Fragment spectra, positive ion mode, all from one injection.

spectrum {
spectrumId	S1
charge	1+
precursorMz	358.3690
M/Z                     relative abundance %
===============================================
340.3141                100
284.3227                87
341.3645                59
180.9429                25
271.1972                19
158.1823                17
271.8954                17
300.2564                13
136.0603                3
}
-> Best ion formula, uncertain: C22H48NO2+. Some main peaks are unassigned, so the spectrum may be mixed. Observed at 0.9 min.

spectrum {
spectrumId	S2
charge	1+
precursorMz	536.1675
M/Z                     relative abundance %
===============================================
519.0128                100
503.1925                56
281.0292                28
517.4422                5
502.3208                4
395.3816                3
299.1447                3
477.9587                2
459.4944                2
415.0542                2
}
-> Reads as siloxane background ion. A better scan would help confirm this. (p = 0.93). Observed at 0.9 min.

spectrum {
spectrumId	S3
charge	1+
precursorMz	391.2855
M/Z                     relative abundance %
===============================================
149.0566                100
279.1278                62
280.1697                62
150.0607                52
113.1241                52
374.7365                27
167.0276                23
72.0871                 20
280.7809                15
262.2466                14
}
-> Best ion formula, uncertain: C24H39O4+. A better scan would help confirm this. Some main peaks are unassigned, so the spectrum may be mixed. Observed at 0.9 min.

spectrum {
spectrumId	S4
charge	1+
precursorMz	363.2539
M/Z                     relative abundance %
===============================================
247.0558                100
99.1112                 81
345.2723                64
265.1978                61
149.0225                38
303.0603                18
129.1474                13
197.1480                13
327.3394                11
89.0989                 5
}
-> The ion is C22H35O4+. A better scan would help confirm this. Some main peaks are unassigned, so the spectrum may be mixed. Observed at 0.9 min.

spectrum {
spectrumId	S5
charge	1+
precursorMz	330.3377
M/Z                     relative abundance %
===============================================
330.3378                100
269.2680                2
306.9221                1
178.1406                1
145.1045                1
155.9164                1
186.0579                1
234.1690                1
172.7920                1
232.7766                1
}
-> The ion is C20H44NO2+. A better scan would help confirm this. Observed at 0.9 min.

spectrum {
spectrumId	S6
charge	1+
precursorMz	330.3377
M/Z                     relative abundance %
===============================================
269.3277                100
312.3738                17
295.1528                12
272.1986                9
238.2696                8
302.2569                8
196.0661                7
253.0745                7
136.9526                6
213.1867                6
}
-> Best ion formula, uncertain: C20H44NO2+. A better scan would help confirm this. Observed at 0.9 min.

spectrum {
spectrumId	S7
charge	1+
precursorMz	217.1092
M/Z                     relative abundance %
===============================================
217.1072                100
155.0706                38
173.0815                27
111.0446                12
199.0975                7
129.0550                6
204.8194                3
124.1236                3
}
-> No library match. Formula: undetermined. Low-mass fragments fit 173.0815 C8H13O4+, 155.0706 C8H11O3+, 129.0550 C6H9O3+, 111.0446 C6H7O2+. Observed at 1.0 min.

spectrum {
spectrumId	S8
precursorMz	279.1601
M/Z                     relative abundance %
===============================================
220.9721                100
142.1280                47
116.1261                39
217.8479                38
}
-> Best ion formula, uncertain: C16H23O4+. A better scan would help confirm this. Observed at 1.1 min.

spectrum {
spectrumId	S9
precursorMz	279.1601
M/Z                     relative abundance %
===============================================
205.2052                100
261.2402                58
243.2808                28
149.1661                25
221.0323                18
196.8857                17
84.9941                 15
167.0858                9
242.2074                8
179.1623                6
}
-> Best ion formula, uncertain: C16H23O4+. A better scan would help confirm this. Some main peaks are unassigned, so the spectrum may be mixed. Observed at 1.1 min.

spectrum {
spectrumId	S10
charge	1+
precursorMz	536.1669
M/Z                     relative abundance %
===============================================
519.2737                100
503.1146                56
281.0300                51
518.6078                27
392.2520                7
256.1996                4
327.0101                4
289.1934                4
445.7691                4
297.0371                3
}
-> Reads as siloxane background ion. A better scan would help confirm this. (p = 0.93). Observed at 1.1 min.

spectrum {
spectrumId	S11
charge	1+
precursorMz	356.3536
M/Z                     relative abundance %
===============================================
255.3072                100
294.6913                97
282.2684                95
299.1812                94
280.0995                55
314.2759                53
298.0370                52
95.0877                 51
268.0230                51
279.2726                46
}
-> The ion is C22H46NO2+. A better scan would help confirm this. Some main peaks are unassigned, so the spectrum may be mixed. Observed at 1.1 min.

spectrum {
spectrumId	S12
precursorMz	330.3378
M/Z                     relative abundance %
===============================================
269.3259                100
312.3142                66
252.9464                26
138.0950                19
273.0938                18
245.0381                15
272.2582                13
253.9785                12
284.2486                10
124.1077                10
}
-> Best ion formula, uncertain: C20H44NO2+. A better scan would help confirm this. Some main peaks are unassigned, so the spectrum may be mixed. Observed at 1.1 min.

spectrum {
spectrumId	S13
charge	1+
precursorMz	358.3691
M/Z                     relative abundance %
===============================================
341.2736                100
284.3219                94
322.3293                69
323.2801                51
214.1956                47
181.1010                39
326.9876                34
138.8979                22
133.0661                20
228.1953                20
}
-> Best ion formula, uncertain: C22H48NO2+. A better scan would help confirm this. Some main peaks are unassigned, so the spectrum may be mixed. Observed at 1.2 min.

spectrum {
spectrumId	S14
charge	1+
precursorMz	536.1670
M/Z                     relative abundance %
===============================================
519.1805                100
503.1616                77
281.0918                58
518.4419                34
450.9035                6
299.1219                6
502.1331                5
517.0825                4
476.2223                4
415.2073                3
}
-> Reads as siloxane background ion. A better scan would help confirm this. (p = 0.93). Observed at 1.2 min.

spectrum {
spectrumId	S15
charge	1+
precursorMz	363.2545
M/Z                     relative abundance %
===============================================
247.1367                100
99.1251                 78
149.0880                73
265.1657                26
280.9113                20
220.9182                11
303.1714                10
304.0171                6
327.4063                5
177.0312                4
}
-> Best ion formula, uncertain: C22H35O4+. A better scan would help confirm this. Some main peaks are unassigned, so the spectrum may be mixed. Observed at 1.3 min.

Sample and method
Organism: Homo sapiens
Instrument: LTQ Orbitrap Velos
Preparation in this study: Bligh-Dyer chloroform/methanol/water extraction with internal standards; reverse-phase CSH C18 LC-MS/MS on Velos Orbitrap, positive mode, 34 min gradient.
Material: cells
Time: 48 h
Strain: HEK293T
Treatment: viral protein NSP2 plasmid
Project: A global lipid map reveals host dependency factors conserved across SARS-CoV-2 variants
